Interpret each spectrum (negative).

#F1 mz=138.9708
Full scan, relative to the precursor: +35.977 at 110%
79.9571 999
78.9588 620
94.9806 530 CH3O3S- loss of CO2
138.9703 40 C2H3O5S- precursor
59.0136 14
Call: [M-H]- of C2H4O5S, probably Sulfoacetic acid, O=C(O)CS(=O)(=O)O. Likely class: Organic sulfonic acids and derivatives. Estimated probability 0.82. Elutes at 748 s. CE 35.
Candidates for C2H4O5S [M-H]-, with the chance of each: Sulfoacetic acid, O=C(O)CS(=O)(=O)O 0.82 | something else 0.18

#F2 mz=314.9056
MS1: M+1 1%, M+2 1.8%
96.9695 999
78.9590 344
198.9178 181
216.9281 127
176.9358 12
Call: Reads as inorganic or metal-containing ion. Estimated probability 0.80. Elutes at 750 s. CE 35.

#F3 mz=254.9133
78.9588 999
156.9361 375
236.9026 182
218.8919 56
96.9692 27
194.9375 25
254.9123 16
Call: Reads as inorganic or metal-containing ion. Estimated probability 0.80. Elutes at 745 s. CE 35.

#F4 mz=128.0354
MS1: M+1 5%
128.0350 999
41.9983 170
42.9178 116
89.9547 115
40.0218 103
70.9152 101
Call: Composition C5H6NO3-; not identified further. Elutes at 747 s. CE 35.

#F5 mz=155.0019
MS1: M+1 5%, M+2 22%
59.0136 999 C2H3O2- loss of CH4O3S
78.9588 15
76.9698 13
94.9803 13
Call: Tentative composition C3H7O5S-. The call may need more than this one scan. Estimated probability 0.84. Elutes at 750 s. CE 35.
Candidates for C3H8O5S [M-H]-, with the chance of each: LLQ, O=S(=O)(O)CC(O)CO 0.45 | 2,2-dihydroxypropane-1-sulfonic acid, CC(O)(O)CS(=O)(=O)O 0.03 | something else 0.52

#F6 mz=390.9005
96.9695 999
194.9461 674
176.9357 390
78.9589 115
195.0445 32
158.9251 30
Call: Reads as inorganic or metal-containing ion. Estimated probability 0.80. Elutes at 747 s. CE 35.

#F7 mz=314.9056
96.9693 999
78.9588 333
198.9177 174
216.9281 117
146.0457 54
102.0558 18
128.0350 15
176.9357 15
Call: Reads as inorganic or metal-containing ion. Estimated probability 0.80. Elutes at 745 s. CE 35.

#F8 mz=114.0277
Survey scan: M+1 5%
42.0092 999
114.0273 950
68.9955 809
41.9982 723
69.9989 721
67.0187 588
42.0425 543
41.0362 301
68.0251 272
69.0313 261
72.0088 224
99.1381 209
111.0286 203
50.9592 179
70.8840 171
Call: No annotation. Elutes at 746 s. CE 35.

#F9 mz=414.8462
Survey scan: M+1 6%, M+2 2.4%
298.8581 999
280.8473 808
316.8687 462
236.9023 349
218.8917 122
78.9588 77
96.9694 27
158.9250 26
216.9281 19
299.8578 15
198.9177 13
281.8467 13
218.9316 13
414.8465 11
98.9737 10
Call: Reads as inorganic or metal-containing ion. Estimated probability 0.80. Elutes at 746 s. CE 35.

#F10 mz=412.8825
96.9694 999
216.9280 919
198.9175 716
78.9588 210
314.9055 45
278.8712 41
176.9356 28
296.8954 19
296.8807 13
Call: Reads as inorganic or metal-containing ion. Estimated probability 0.80. Elutes at 746 s. CE 35.

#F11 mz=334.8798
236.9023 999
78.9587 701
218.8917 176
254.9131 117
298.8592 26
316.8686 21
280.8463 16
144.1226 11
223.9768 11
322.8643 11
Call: Reads as inorganic or metal-containing ion. Estimated probability 0.80. Elutes at 746 s. CE 35.

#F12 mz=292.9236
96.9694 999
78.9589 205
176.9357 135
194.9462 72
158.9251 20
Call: Reads as inorganic or metal-containing ion. Estimated probability 0.80. Elutes at 745 s. CE 35.

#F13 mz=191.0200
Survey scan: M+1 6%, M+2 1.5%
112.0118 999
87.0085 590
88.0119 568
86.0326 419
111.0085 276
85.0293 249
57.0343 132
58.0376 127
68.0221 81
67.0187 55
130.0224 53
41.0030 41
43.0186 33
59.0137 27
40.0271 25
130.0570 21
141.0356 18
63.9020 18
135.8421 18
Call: Composition C6H7O7-; not identified further. Some main peaks are unassigned, so the spectrum may be mixed. Elutes at 750 s. CE 35.

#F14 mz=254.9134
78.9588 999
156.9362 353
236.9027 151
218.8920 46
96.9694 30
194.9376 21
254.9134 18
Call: Reads as inorganic or metal-containing ion. Estimated probability 0.80. Elutes at 750 s. CE 35.

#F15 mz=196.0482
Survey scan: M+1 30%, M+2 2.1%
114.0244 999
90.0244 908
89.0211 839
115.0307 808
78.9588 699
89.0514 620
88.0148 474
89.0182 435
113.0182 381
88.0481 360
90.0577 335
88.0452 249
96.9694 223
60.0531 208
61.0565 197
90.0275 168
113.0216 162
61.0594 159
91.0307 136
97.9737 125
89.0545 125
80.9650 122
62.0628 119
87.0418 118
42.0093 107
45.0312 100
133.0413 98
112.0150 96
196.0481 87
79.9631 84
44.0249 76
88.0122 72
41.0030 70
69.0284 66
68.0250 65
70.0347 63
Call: By mass alone: 68.0250 C2H2N3-, 41.0030 C2HO-. Elutes at 745 s. CE 35.

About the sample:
Source: Homo sapiens
Acquired on: Thermo Orbitrap Fusion Lumos Tribrid
Preparation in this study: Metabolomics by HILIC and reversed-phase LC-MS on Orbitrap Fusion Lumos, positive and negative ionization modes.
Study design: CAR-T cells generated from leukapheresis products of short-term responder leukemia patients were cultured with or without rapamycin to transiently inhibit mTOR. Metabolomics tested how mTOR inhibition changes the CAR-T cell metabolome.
Run details: method: HILIC negative mode; treatment: untreated control; health: leukemia, short-term responder to CD19 CAR T therapy; material: CAR-T cells
Data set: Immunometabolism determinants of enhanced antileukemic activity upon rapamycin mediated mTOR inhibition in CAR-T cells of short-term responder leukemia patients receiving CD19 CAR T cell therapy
